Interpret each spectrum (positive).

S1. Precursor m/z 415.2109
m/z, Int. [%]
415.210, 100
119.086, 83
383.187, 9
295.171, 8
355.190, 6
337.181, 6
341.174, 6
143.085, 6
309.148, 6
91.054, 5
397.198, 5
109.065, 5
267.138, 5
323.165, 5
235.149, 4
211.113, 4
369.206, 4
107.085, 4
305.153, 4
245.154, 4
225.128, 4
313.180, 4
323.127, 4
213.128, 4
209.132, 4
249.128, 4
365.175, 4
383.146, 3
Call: Best ion formula, uncertain: C24H31O6+. This scan alone may not settle the call. (p = 0.90). Observed at 9.9 min.
Peak formulas, by exact mass: 91.054 = C7H7+ | 107.085 = C8H11+ | 109.065 = C7H9O+ | 119.086 = C9H11+ | 143.085 = C11H11+ | 209.132 = C16H17+ | 211.113 = C15H15O+ | 213.128 = C15H17O+ | 225.128 = C16H17O+ | 235.149 = C18H19+ | 245.154 = C16H21O2+ | 249.128 = C18H17O+ | 267.138 = C18H19O2+ | 295.171 = C20H23O2+ | 305.153 = C21H21O2+ | 309.148 = C20H21O3+ | 313.180 = C20H25O3+ | 323.165 = C21H23O3+ loss of C3H8O3 | 337.181 = C22H25O3+ loss of C2H6O3 | 341.174 = C21H25O4+ loss of C3H6O2 | 355.190 = C22H27O4+ loss of C2H4O2 | 365.175 = C23H25O4+ loss of CH6O2 | 369.206 = C23H29O4+ loss of CH2O2 | 415.210 = precursor

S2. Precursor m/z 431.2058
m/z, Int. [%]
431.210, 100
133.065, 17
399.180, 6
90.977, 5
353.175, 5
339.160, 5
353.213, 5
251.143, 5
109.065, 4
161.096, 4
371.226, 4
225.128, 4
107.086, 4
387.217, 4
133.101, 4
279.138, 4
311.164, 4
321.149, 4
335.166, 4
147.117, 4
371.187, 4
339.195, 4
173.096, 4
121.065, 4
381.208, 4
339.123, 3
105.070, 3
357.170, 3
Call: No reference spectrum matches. Candidate ion formulas, none certain: C24H31O7+, score 0.20. Neutral losses: CH4O to 399.180, CO2 to 387.217, C6H12O6 to 251.143. Fragments with one fitting formula: 147.117 C11H15+, 133.101 C10H13+, 121.065 C8H9O+, 109.065 C7H9O+, 107.086 C8H11+, 105.070 C8H9+. Observed at 9.6 min.

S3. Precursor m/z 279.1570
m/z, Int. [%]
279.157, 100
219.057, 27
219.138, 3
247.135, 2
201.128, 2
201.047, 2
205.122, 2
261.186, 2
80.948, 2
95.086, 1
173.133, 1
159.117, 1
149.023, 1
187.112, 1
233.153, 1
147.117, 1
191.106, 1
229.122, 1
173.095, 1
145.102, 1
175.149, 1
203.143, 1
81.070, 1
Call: Best ion formula, uncertain: C14H24NaO4+. Another ion of the same compound would help confirm this. Observed at 9.6 min.

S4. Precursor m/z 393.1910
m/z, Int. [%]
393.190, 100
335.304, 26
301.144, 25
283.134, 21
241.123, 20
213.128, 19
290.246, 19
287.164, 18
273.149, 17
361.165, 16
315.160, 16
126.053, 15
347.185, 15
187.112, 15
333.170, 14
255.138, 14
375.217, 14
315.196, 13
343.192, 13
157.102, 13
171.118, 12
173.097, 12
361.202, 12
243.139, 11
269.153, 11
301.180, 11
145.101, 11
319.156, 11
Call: Best ion formula, uncertain: C21H29O7+. This scan alone may not settle the call. (p = 0.81). Observed at 9.6 min.
Peak formulas, by exact mass: 145.101 = C11H13+ | 157.102 = C12H13+ | 171.118 = C13H15+ | 173.097 = C12H13O+ | 187.112 = C13H15O+ | 213.128 = C15H17O+ | 241.123 = C16H17O2+ | 243.139 = C16H19O2+ | 255.138 = C17H19O2+ | 273.149 = C17H21O3+ | 283.134 = C18H19O3+ | 287.164 = C18H23O3+ | 301.144 = C18H21O4+ loss of C3H8O3 | 301.180 = C19H25O3+ loss of C2H4O4 | 315.160 = C19H23O4+ loss of C2H6O3 | 315.196 = C20H27O3+ loss of CH2O4 | 333.170 = C19H25O5+ loss of C2H4O2 | 347.185 = C20H27O5+ loss of CH2O2 | 361.165 = C20H25O6+ loss of CH4O | 393.190 = precursor

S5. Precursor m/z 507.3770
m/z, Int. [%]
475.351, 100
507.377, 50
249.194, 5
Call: Ion C27H52N2NaO5+, likely [M+Na]+ of C27H52N2O5; structure open. (p = 0.80). Observed at 9.9 min.
Peak formulas, by exact mass: 249.194 = C13H26N2NaO+ | 475.351 = C26H48N2NaO4+ loss of CH4O | 507.377 = precursor

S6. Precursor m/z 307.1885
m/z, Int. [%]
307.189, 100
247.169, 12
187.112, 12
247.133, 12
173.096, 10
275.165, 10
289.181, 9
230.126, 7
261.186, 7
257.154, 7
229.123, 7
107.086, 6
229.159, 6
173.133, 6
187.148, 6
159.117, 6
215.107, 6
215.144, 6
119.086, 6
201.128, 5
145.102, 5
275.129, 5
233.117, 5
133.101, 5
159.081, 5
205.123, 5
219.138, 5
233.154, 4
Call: Ion C16H28NaO4+, likely [M+Na]+ of C16H28O4; structure open. This scan alone may not settle the call. (p = 0.82). Observed at 9.8 min.
Peak formulas, by exact mass: 107.086 = C8H11+ | 119.086 = C9H11+ | 133.101 = C10H13+ | 145.102 = C11H13+ | 159.081 = C11H11O+ | 159.117 = C12H15+ | 173.133 = C13H17+ | 187.112 = C13H15O+ | 187.148 = C14H19+ | 201.128 = C14H17O+ | 205.123 = C13H17O2+ | 215.144 = C15H19O+ loss of CH9NaO3 | 219.138 = C14H19O2+ loss of C2H9NaO2 | 229.159 = C16H21O+ loss of H7NaO3 | 233.154 = C15H21O2+ loss of CH7NaO2 | 247.169 = C16H23O2+ loss of H5NaO2 | 307.189 = precursor

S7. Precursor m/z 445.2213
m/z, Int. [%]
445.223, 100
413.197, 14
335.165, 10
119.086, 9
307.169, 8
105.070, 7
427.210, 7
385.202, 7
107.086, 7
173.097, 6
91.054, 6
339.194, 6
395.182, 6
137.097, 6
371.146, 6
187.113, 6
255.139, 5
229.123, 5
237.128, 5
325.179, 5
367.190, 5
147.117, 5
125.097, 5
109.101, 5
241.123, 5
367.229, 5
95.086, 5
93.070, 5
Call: Best ion formula, uncertain: C25H33O7+. This scan alone may not settle the call. (p = 0.90). Observed at 9.8 min.
Peak formulas, by exact mass: 91.054 = C7H7+ | 93.070 = C7H9+ | 95.086 = C7H11+ | 105.070 = C8H9+ | 107.086 = C8H11+ | 109.101 = C8H13+ | 119.086 = C9H11+ | 125.097 = C8H13O+ | 137.097 = C9H13O+ | 147.117 = C11H15+ | 173.097 = C12H13O+ | 187.113 = C13H15O+ | 229.123 = C15H17O2+ | 237.128 = C17H17O+ | 241.123 = C16H17O2+ | 255.139 = C17H19O2+ | 307.169 = C21H23O2+ | 325.179 = C21H25O3+ | 335.165 = C22H23O3+ | 367.190 = C23H27O4+ loss of C2H6O3 | 385.202 = C23H29O5+ loss of C2H4O2 | 413.197 = C24H29O6+ loss of CH4O | 445.223 = precursor

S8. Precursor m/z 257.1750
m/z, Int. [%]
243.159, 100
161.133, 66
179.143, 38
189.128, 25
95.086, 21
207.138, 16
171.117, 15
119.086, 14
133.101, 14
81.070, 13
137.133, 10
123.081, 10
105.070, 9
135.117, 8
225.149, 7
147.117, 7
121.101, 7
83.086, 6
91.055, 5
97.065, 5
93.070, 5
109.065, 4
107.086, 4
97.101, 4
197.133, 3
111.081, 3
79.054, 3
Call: Tentatively the lipid FA 13:2;O2 methyl ester (C14H24O4, [M+H]+). (p = 0.56). Observed at 9.6 min.
Peak formulas, by exact mass: 81.070 = C6H9+ | 83.086 = C6H11+ | 91.055 = C7H7+ | 93.070 = C7H9+ | 95.086 = C7H11+ | 97.065 = C6H9O+ | 105.070 = C8H9+ | 107.086 = C8H11+ | 109.065 = C7H9O+ | 119.086 = C9H11+ | 121.101 = C9H13+ | 123.081 = C8H11O+ | 133.101 = C10H13+ | 135.117 = C10H15+ | 137.133 = C10H17+ | 147.117 = C11H15+ | 161.133 = C12H17+ loss of C2H8O4 | 171.117 = C13H15+ loss of CH10O4 | 179.143 = C12H19O+ loss of C2H6O3 | 189.128 = C13H17O+ loss of CH8O3 | 207.138 = C13H19O2+ loss of CH6O2 | 225.149 = C13H21O3+ loss of CH4O | 243.159 = C13H23O4+ loss of CH2

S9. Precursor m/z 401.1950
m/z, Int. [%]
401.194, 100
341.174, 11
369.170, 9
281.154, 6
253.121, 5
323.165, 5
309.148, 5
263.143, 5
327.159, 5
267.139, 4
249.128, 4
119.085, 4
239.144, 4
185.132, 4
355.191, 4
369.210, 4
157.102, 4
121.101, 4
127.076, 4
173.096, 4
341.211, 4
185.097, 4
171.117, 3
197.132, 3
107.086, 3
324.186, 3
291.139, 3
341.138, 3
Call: Best ion formula, uncertain: C23H29O6+. This scan alone may not settle the call. (p = 0.75). Observed at 9.9 min.
Peak formulas, by exact mass: 107.086 = C8H11+ | 119.085 = C9H11+ | 121.101 = C9H13+ | 127.076 = C7H11O2+ | 157.102 = C12H13+ | 171.117 = C13H15+ | 173.096 = C12H13O+ | 185.097 = C13H13O+ | 185.132 = C14H17+ | 239.144 = C17H19O+ | 249.128 = C18H17O+ | 263.143 = C19H19O+ | 267.139 = C18H19O2+ | 281.154 = C19H21O2+ | 291.139 = C20H19O2+ | 309.148 = C20H21O3+ loss of C3H8O3 | 323.165 = C21H23O3+ loss of C2H6O3 | 327.159 = C20H23O4+ loss of C3H6O2 | 341.138 = C20H21O5+ loss of C3H8O | 341.174 = C21H25O4+ loss of C2H4O2 | 355.191 = C22H27O4+ loss of CH2O2 | 369.170 = C22H25O5+ loss of CH4O | 401.194 = precursor

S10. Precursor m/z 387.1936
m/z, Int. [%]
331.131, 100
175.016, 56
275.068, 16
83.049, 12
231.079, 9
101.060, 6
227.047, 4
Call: Best ion formula, uncertain: C21H27N2O5+. Observed at 9.6 min.

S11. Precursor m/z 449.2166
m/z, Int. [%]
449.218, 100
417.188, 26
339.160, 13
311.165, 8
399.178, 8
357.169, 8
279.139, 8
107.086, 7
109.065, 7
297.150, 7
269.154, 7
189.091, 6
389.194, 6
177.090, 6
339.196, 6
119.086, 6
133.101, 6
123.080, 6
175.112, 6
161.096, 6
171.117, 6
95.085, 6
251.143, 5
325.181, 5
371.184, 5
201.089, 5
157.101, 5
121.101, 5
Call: Best ion formula, uncertain: C24H33O8+. This scan alone may not settle the call. (p = 0.86). Observed at 9.8 min.
Peak formulas, by exact mass: 95.085 = C7H11+ | 107.086 = C8H11+ | 109.065 = C7H9O+ | 119.086 = C9H11+ | 121.101 = C9H13+ | 123.080 = C8H11O+ | 133.101 = C10H13+ | 157.101 = C12H13+ | 161.096 = C11H13O+ | 171.117 = C13H15+ | 175.112 = C12H15O+ | 189.091 = C12H13O2+ | 251.143 = C18H19O+ | 269.154 = C18H21O2+ | 297.150 = C19H21O3+ | 311.165 = C20H23O3+ | 325.181 = C21H25O3+ | 339.160 = C21H23O4+ | 339.196 = C22H27O3+ | 449.218 = precursor

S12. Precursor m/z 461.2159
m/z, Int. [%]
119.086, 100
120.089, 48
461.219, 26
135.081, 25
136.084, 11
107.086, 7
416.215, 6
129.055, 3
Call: Best ion formula, uncertain: C25H33O8+. This scan alone may not settle the call. (p = 0.67). Observed at 9.7 min.
Peak formulas, by exact mass: 107.086 = C8H11+ | 119.086 = C9H11+ | 135.081 = C9H11O+ | 461.219 = precursor

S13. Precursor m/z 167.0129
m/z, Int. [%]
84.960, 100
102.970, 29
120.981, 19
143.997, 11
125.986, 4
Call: Likely inorganic or metal-containing ion. (p = 0.80). Observed at 9.9 min.

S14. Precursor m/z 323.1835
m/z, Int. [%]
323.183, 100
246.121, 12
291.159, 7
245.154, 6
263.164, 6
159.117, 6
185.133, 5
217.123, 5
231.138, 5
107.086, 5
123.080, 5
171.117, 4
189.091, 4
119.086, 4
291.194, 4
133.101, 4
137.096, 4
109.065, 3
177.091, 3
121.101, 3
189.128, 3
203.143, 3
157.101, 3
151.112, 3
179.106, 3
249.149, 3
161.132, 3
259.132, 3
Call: Ion formula C16H28NaO5+; adduct and structure open. Another ion of the same compound would help confirm this. (p = 0.93). Observed at 9.9 min.
Peak formulas, by exact mass: 107.086 = C8H11+ | 109.065 = C7H9O+ | 119.086 = C9H11+ | 121.101 = C9H13+ | 123.080 = C8H11O+ | 133.101 = C10H13+ | 137.096 = C9H13O+ | 151.112 = C10H15O+ | 157.101 = C12H13+ | 159.117 = C12H15+ | 161.132 = C12H17+ | 171.117 = C13H15+ | 177.091 = C11H13O2+ | 185.133 = C14H17+ | 189.128 = C13H17O+ | 203.143 = C14H19O+ | 217.123 = C14H17O2+ | 231.138 = C15H19O2+ loss of CH9NaO3 | 245.154 = C16H21O2+ loss of H7NaO3 | 249.149 = C15H21O3+ loss of CH7NaO2 | 263.164 = C16H23O3+ loss of H5NaO2 | 323.183 = precursor

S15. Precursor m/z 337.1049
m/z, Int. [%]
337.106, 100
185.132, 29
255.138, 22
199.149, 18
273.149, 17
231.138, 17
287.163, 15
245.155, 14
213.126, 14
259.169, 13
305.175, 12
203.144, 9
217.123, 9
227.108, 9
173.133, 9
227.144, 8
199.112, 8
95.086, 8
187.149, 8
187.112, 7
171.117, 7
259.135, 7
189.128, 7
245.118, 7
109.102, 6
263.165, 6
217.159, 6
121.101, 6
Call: Best ion formula, uncertain: C18H18NaO5+. This scan alone may not settle the call. Observed at 10.0 min.

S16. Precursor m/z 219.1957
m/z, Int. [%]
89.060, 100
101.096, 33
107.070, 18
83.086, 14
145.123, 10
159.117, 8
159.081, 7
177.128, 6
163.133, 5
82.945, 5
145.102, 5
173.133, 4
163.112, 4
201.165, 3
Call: [M+H]+ of C12H26O3; a weak lead is 1-[2-(2-butoxyethoxy)ethoxy]butane, CCCCOCCOCCOCCCC or something close to it. (p = 0.51). Observed at 10.0 min.
Peak formulas, by exact mass: 83.086 = C6H11+ | 101.096 = C6H13O+ | 107.070 = C4H11O3+ | 145.123 = C8H17O2+ loss of C4H10O | 163.133 = C8H19O3+ loss of C4H8

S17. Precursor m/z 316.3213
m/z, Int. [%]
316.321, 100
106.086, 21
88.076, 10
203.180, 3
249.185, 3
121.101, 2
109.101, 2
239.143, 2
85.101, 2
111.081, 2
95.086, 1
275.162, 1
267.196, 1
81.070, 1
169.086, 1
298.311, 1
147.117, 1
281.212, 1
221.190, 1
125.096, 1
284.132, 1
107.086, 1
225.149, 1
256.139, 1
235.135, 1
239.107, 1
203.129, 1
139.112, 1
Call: Ion formula C19H42NO2+; adduct and structure open. (p = 0.92). Observed at 9.9 min.
Peak formulas, by exact mass: 81.070 = C6H9+ | 85.101 = C6H13+ | 88.076 = C4H10NO+ | 95.086 = C7H11+ | 106.086 = C4H12NO2+ | 107.086 = C8H11+ | 109.101 = C8H13+ | 111.081 = C7H11O+ | 121.101 = C9H13+ | 125.096 = C8H13O+ | 298.311 = C19H40NO+ loss of H2O | 316.321 = precursor
Chance of each structure for C19H38O2 [M+NH4]+: FA 19:0, CCCCCCCCCCCCCCCCCCC(=O)O: 24% | Methyl stearate, CCCCCCCCCCCCCCCCCC(=O)OC: 22% | not listed: 54%

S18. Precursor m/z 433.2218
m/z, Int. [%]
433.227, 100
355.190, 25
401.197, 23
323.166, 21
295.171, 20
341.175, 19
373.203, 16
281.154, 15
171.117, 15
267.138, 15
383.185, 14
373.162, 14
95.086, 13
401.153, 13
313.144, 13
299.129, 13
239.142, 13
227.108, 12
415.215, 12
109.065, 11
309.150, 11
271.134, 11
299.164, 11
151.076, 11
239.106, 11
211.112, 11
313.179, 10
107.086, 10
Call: Ion C24H33O7+, likely [M+H]+ of C24H32O7; structure open. (p = 0.81). Observed at 9.6 min.
Peak formulas, by exact mass: 95.086 = C7H11+ | 107.086 = C8H11+ | 109.065 = C7H9O+ | 151.076 = C9H11O2+ | 171.117 = C13H15+ | 211.112 = C15H15O+ | 239.142 = C17H19O+ | 267.138 = C18H19O2+ | 271.134 = C17H19O3+ | 281.154 = C19H21O2+ | 299.129 = C18H19O4+ | 299.164 = C19H23O3+ | 313.144 = C19H21O4+ | 313.179 = C20H25O3+ | 341.175 = C21H25O4+ loss of C3H8O3 | 355.190 = C22H27O4+ loss of C2H6O3 | 383.185 = C23H27O5+ loss of CH6O2 | 401.197 = C23H29O6+ loss of CH4O | 433.227 = precursor
Chance of each structure: Nigakilactone E, COC1=CC(C)C2CC3OC(=O)CC4C(C)(O)C(OC)C(OC(C)=O)C(C2(C)C1=O)C34C as [M+H-H2O]+: 6% | CCCOC1CC(C(=O)OC)C2(C)CCC3C(=O)OC(c4ccoc4)CC3(C)C2C1=O as [M+H]+: 6% | not listed: 88%

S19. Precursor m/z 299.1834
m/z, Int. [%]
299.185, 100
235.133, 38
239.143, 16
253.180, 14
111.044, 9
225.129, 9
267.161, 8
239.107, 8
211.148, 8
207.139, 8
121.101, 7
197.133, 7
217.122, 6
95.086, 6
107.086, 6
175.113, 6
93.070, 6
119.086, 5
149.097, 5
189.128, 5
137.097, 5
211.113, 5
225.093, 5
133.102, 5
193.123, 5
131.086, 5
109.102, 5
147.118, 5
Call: Ion formula C14H28NaO5+; adduct and structure open. Another ion of the same compound would help confirm this. Observed at 9.9 min.

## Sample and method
Source given for the study: environmental samples
Instrument: Q Exactive
Study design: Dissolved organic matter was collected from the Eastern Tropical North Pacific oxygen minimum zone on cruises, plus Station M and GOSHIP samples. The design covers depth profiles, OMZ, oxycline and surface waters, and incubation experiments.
Sample metadata: method: C18 reverse phase, Q Exactive, positive ESI; setting: Station M; material: dissolved organic matter from seawater (PPL extract); extract: solid phase extraction (PPL), methanol
Title: Lab ETNP 2017 and 2018
Tags: DOM, marine metabolomes
Repository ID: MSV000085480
